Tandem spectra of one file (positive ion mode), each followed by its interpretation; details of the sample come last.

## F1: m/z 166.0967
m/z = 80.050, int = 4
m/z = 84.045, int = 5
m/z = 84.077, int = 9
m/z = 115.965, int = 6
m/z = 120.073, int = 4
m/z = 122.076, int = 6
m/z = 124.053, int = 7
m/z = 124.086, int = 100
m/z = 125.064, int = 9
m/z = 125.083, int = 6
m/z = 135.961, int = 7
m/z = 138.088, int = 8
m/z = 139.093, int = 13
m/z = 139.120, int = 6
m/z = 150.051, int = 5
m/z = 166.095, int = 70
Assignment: Neutral losses: C2H2O to 124.086. Fragments with one fitting formula: 84.045 C4H6NO+. Elutes at 11.8 min.

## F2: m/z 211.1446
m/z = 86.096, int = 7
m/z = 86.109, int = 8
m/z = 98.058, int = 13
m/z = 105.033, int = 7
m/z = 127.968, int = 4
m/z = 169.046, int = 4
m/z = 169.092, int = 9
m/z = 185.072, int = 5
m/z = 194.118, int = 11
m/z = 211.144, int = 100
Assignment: Likely formula C11H18N2O2 ([M+H]+, ion C11H19N2O2+). (p = 0.84). Elutes at 12.0 min.
Fragment ions: m/z 211.144 precursor; m/z 194.118 C11H16NO2+ (NH3 lost); m/z 105.033 C7H5O+; m/z 98.058 C5H8NO+; m/z 86.096 C5H12N+

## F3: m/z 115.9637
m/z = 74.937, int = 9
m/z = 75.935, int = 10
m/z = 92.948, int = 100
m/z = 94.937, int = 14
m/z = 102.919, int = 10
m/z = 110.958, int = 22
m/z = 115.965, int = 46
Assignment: Reads as inorganic or metal-containing ion. (p = 0.80). Elutes at 12.0 min.

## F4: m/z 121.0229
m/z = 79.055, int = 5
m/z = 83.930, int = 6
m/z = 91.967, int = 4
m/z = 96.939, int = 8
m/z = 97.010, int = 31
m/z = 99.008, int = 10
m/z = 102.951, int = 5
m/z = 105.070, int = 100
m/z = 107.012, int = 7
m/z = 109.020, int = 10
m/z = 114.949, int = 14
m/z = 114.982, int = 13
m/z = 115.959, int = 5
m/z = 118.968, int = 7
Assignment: Not annotated. Elutes at 12.1 min.

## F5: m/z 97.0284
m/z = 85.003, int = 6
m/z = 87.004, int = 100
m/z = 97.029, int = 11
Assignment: Ion formula probably C5H5O2+. This scan alone may not settle the call. Much of the strong signal is not assigned to this ion. Elutes at 12.5 min.

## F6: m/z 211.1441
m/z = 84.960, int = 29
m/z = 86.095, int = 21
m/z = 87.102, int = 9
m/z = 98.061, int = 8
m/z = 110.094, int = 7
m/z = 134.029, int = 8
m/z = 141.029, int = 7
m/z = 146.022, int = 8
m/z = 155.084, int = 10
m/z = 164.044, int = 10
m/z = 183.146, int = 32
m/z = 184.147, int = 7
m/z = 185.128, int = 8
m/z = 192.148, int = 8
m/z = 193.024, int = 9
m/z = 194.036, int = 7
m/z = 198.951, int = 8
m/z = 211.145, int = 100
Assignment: Ion formula probably C11H19N2O2+. Elutes at 12.5 min.

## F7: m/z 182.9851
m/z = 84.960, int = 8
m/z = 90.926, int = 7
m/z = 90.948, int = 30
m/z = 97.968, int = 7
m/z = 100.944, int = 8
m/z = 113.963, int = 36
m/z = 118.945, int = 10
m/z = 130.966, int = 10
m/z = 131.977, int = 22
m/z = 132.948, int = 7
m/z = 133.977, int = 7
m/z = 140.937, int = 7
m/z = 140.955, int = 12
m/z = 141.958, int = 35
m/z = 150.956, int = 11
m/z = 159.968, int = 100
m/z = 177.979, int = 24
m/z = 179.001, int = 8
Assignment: Reads as inorganic or metal-containing ion. (p = 0.80). Elutes at 12.6 min.

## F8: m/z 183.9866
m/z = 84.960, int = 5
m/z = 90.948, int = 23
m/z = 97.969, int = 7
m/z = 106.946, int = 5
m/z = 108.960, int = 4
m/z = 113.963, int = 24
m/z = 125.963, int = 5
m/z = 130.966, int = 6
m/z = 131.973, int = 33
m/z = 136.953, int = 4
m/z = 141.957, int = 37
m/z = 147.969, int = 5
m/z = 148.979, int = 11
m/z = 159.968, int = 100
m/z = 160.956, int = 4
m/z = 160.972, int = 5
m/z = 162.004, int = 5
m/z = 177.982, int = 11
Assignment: Reads as inorganic or metal-containing ion. (p = 0.80). Elutes at 12.6 min.

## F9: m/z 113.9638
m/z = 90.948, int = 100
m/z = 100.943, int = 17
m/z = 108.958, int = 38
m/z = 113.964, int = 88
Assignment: Likely iron adduct ion: FeC2H4NO+. (p = 0.96). Elutes at 12.7 min.

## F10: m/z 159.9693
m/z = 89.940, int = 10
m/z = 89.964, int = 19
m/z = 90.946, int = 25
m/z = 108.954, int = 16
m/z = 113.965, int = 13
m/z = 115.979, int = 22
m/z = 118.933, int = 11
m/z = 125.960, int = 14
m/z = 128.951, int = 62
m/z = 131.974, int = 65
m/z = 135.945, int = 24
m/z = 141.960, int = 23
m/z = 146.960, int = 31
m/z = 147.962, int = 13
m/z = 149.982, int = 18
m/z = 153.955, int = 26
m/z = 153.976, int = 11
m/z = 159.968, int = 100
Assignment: Reads as inorganic or metal-containing ion. This scan alone may not settle the call. (p = 0.78). Elutes at 12.7 min.

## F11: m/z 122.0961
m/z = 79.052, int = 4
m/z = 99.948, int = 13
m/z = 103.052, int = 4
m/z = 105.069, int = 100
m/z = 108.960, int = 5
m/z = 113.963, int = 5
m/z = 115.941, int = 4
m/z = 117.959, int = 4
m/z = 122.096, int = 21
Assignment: Composition C8H12N+; not identified further. Likely class: Benzene and substituted derivatives. This scan alone may not settle the call. (p = 0.96). Elutes at 12.7 min.
Fragment ions: m/z 122.096 precursor; m/z 105.069 C8H9+ (NH3 lost)

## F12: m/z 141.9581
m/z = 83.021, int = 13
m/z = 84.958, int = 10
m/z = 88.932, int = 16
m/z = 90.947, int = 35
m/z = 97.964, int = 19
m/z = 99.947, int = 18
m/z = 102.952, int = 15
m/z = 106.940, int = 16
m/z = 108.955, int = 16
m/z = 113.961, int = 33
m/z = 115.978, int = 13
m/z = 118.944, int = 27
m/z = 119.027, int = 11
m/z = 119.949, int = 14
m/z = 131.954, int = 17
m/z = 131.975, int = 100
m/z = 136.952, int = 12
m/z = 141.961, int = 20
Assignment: Reads as inorganic or metal-containing ion. (p = 0.80). Elutes at 12.7 min.

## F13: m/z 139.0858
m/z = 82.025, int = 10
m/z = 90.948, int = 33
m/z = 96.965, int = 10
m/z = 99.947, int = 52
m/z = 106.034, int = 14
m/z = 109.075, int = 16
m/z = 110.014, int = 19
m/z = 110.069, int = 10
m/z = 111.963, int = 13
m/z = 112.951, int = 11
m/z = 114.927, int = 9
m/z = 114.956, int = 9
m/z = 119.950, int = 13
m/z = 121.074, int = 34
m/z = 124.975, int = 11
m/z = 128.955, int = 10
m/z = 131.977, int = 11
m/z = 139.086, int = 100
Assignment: Composition C7H11N2O+; not identified further. This scan alone may not settle the call. Much of the strong signal is not assigned to this ion. Elutes at 12.8 min.

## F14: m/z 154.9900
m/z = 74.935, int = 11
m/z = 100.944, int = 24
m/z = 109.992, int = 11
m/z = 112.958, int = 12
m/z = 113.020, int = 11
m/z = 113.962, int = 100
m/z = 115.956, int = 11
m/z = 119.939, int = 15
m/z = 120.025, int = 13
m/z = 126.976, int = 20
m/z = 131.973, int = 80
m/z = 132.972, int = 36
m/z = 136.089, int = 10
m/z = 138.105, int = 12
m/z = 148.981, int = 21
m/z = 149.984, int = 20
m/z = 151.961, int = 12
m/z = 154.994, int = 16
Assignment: Reads as inorganic or metal-containing ion. This scan alone may not settle the call. (p = 0.78). Elutes at 12.8 min.

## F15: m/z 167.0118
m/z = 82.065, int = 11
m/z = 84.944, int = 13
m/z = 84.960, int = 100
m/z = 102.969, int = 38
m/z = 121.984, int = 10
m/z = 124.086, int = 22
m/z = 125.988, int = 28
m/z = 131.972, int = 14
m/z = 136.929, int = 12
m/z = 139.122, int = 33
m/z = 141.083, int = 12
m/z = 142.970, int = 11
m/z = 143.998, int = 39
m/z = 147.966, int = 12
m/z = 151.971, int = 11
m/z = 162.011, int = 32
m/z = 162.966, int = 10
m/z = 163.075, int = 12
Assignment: Likely calcium adduct ion: CaC5H7N2O2+. This scan alone may not settle the call. (p = 0.86). Elutes at 12.9 min.

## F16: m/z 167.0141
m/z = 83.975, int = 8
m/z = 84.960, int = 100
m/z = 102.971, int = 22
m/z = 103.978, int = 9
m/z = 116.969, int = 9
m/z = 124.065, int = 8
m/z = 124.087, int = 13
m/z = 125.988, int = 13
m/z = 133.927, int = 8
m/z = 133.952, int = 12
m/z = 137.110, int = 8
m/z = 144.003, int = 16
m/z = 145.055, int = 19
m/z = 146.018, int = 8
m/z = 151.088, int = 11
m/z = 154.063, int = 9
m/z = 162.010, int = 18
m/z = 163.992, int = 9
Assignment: Likely calcium adduct ion: CaC5H7N2O2+. This scan alone may not settle the call. (p = 0.85). Elutes at 12.9 min.

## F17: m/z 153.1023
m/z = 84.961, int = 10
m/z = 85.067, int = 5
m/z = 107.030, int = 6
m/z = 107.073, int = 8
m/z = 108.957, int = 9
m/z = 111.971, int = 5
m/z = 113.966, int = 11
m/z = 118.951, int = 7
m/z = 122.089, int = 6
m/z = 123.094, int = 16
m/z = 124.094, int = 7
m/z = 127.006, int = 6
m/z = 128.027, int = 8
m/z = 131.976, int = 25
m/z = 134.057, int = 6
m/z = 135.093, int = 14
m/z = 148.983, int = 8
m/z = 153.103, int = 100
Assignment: Composition C8H13N2O+; not identified further. This scan alone may not settle the call. Elutes at 13.0 min.

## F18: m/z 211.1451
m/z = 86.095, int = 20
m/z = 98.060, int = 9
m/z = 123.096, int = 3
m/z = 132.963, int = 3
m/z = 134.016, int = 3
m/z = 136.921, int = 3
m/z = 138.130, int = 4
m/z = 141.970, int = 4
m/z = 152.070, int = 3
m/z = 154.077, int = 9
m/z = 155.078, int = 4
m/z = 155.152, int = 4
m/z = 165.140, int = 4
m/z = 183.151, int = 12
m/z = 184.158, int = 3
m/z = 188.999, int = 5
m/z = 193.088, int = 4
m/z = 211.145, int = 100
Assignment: Likely formula C11H18N2O2 ([M+H]+, ion C11H19N2O2+). Elutes at 13.0 min.

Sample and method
Study organism: Escherichia coli
Instrument: maXis 4G
Run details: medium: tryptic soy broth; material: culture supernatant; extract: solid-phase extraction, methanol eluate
Data set: AMG Bloom Attack
Repository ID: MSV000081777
